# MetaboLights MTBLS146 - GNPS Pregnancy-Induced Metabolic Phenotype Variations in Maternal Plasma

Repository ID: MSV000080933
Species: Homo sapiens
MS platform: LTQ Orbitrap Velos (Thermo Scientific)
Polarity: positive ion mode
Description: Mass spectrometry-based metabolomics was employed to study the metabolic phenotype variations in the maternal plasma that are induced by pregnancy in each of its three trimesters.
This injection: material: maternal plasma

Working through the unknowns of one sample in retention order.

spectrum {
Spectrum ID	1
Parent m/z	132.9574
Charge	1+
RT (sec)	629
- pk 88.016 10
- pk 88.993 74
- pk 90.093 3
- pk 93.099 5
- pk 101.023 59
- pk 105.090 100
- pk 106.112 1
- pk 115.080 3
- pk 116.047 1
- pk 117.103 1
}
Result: Likely inorganic or metal-containing ion. This scan alone may not settle the call. Confidence 0.69.

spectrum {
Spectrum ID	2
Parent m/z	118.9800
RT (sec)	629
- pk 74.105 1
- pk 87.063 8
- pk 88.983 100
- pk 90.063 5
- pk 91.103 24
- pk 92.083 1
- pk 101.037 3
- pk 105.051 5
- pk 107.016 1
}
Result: Likely inorganic or metal-containing ion. This scan alone may not settle the call. Confidence 0.78.

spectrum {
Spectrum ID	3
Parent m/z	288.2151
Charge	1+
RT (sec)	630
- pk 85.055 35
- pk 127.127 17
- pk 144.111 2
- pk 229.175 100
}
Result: Best ion formula, uncertain: C15H30NO4+. This scan alone may not settle the call. Much of the strong signal is not assigned to this ion.

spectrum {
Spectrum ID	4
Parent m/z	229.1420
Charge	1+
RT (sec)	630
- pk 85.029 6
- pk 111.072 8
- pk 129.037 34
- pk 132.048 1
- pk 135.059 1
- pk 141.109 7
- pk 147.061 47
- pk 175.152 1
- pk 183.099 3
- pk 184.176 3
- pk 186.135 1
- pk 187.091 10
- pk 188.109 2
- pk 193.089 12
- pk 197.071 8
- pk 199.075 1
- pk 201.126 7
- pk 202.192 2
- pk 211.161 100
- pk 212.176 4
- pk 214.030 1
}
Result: Composition C12H21O4+; not identified further. This scan alone may not settle the call. Much of the strong signal is not assigned to this ion.

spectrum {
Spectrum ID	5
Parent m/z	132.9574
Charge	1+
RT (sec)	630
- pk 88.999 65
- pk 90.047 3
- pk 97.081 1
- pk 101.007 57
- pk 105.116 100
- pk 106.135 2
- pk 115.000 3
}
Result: Likely inorganic or metal-containing ion. This scan alone may not settle the call. Confidence 0.64.

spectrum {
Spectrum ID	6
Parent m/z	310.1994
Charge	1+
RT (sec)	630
- pk 93.127 15
- pk 105.111 2
- pk 107.099 4
- pk 111.116 2
- pk 121.121 49
- pk 125.160 1
- pk 131.106 6 = C7H15O2+
- pk 149.104 36
- pk 157.188 2
- pk 167.148 10
- pk 185.085 1
- pk 195.140 1
- pk 251.189 100
- pk 277.255 6
- pk 278.284 12
- pk 292.267 3
- pk 293.363 1
}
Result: Tentatively the lipid CAR 8:0 (C15H29NO4, [M+Na]+). Another ion of the same compound would help confirm this. Confidence 0.65.

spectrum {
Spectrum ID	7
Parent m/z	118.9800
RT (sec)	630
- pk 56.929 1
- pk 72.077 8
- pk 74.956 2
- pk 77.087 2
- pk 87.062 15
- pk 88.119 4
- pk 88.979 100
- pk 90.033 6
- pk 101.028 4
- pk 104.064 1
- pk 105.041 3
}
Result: Likely inorganic or metal-containing ion. This scan alone may not settle the call. Confidence 0.78.

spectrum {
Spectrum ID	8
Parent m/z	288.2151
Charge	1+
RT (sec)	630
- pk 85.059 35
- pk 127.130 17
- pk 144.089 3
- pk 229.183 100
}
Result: Best ion formula, uncertain: C15H30NO4+. This scan alone may not settle the call. Much of the strong signal is not assigned to this ion.

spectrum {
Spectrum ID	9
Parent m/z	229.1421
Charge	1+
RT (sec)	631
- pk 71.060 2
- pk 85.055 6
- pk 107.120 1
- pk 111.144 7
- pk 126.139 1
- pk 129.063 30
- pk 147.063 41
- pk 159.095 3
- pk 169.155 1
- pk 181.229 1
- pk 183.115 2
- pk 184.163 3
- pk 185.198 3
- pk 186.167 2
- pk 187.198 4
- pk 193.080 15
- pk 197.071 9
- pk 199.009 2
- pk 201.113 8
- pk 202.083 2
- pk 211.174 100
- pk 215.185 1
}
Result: Composition C12H21O4+; not identified further. This scan alone may not settle the call. Much of the strong signal is not assigned to this ion.

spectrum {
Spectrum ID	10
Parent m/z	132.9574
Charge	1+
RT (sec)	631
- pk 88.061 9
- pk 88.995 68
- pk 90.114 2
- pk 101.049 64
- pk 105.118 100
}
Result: Likely inorganic or metal-containing ion. This scan alone may not settle the call. Confidence 0.62.

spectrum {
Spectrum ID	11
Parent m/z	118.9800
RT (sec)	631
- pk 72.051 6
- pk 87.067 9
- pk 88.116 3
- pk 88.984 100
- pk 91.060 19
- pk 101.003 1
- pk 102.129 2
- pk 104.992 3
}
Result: Likely inorganic or metal-containing ion. This scan alone may not settle the call. Confidence 0.78.

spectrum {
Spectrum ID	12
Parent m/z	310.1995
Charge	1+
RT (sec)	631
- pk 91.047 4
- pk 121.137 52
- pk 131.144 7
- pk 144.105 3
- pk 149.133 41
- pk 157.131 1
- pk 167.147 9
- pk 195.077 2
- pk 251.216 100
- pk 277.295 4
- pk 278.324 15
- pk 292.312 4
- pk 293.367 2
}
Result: Best ion formula, uncertain: C15H29NNaO4+. Another ion of the same compound would help confirm this. Much of the strong signal is not assigned to this ion.

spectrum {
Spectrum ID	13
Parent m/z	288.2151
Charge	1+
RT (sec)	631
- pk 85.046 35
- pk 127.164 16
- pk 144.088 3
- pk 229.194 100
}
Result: Best ion formula, uncertain: C15H30NO4+. This scan alone may not settle the call. Much of the strong signal is not assigned to this ion.

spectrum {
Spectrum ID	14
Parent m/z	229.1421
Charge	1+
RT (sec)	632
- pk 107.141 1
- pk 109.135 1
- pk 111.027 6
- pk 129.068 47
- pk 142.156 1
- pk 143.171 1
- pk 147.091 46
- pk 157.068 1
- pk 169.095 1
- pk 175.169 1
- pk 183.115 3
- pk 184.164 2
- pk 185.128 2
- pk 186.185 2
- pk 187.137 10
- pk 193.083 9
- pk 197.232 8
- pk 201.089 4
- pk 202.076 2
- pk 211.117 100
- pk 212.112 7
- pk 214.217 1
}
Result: Best ion formula, uncertain: C12H21O4+. This scan alone may not settle the call. Much of the strong signal is not assigned to this ion.

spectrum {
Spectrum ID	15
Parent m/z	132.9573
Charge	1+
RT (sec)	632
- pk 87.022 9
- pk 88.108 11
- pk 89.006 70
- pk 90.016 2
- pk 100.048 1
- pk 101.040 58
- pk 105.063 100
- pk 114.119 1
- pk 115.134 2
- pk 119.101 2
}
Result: Likely inorganic or metal-containing ion. This scan alone may not settle the call. Confidence 0.53.

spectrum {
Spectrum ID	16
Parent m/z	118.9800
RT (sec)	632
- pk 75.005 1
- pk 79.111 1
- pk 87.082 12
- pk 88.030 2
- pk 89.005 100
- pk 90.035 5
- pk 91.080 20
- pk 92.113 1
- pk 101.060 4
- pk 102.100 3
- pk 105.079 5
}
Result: Likely inorganic or metal-containing ion. This scan alone may not settle the call. Confidence 0.78.
